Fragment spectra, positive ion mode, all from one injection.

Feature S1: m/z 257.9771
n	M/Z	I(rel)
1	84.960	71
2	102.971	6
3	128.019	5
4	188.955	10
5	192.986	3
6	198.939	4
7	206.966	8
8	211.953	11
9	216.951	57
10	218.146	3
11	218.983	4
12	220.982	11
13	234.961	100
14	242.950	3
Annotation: Likely inorganic or metal-containing ion. Eluted at 0.6 min.

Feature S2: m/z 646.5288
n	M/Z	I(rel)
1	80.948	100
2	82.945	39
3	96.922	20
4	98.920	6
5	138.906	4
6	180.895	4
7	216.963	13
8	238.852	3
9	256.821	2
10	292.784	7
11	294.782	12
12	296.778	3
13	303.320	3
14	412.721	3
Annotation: Likely inorganic or metal-containing ion. Eluted at 0.6 min.

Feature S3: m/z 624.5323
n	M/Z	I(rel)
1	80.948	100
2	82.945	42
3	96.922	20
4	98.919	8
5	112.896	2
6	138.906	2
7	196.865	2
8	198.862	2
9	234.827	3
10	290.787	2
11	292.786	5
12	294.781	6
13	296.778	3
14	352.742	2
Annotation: Likely inorganic or metal-containing ion. Eluted at 0.6 min.

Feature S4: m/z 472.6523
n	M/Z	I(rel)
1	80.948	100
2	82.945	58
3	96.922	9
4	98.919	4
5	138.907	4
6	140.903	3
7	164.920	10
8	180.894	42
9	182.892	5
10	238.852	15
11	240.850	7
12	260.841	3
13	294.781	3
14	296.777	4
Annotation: Likely inorganic or metal-containing ion. Eluted at 0.7 min.

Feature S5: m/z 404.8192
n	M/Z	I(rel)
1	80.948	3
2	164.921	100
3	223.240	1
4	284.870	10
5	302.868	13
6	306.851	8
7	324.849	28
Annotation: Likely inorganic or metal-containing ion. Eluted at 0.7 min.

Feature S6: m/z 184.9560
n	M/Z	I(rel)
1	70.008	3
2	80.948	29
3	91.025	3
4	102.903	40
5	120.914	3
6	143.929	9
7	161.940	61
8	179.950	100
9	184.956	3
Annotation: Likely inorganic or metal-containing ion. Eluted at 0.7 min.

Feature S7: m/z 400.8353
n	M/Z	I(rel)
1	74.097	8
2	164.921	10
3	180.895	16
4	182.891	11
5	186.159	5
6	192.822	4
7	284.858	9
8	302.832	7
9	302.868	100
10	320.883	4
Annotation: Likely inorganic or metal-containing ion. Eluted at 0.8 min.

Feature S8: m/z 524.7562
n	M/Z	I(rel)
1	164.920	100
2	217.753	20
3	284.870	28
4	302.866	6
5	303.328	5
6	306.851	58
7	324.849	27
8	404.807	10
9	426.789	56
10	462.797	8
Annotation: Likely inorganic or metal-containing ion. Eluted at 0.8 min.

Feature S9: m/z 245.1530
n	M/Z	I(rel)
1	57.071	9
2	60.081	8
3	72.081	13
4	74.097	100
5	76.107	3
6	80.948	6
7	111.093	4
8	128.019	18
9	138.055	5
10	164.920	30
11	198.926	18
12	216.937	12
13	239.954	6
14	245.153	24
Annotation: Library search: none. No formula scored well. Low-mass fragments fit 74.097 C4H12N+, 72.081 C4H10N+. Eluted at 0.8 min.

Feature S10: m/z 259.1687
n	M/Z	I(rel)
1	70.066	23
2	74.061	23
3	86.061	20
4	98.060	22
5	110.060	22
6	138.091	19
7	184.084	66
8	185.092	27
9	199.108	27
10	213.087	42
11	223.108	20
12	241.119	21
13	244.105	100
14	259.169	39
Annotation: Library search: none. No formula scored well. Low-mass fragments fit 70.066 C4H8N+. Eluted at 0.8 min.

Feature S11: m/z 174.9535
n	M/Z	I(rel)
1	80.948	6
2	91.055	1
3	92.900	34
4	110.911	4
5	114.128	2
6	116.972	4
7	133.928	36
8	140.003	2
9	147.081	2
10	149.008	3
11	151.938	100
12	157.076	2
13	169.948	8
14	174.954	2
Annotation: Likely inorganic or metal-containing ion. Eluted at 1.1 min.

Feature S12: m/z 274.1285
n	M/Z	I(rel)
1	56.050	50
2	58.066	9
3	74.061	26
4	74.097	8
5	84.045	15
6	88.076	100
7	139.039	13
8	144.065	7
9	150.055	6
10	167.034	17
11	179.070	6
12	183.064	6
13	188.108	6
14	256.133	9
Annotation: Ion formula probably C12H20NO6+. Eluted at 1.3 min.
Assigned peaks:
56.050 C3H6N+
58.066 C3H8N+
74.061 C3H8NO+
74.097 C4H12N+
84.045 C4H6NO+
88.076 C4H10NO+
139.039 C7H7O3+
150.055 C8H8NO2+

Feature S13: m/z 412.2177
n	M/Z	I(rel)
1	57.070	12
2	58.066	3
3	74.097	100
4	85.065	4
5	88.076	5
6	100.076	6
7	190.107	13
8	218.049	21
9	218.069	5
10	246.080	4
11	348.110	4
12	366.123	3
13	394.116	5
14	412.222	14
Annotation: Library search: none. No formula scored well. Low-mass fragments fit 100.076 C5H10NO+, 74.097 C4H12N+, 57.070 C4H9+. Eluted at 1.8 min.

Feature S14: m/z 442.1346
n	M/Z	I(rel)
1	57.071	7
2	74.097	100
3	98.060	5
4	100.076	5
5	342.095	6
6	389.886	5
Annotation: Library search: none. Tentative formulas, best first: C19H24NO11+ 0.85; C23H25ClN3O2S+ 0.08. Low-mass fragments fit 100.076 C5H10NO+, 98.060 C5H8NO+, 74.097 C4H12N+. Eluted at 1.9 min.

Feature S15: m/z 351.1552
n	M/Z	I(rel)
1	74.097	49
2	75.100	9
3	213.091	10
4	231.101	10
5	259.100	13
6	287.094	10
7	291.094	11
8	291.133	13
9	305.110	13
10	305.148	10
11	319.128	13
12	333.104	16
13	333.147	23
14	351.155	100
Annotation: Ion formula probably C17H23N2O6+. Eluted at 2.1 min.

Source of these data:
Source given for the study: environmental samples
Instrument: Q Exactive
Setting: CTD cast seawater
Method: LC-MS/MS positive mode, Q Exactive
Material: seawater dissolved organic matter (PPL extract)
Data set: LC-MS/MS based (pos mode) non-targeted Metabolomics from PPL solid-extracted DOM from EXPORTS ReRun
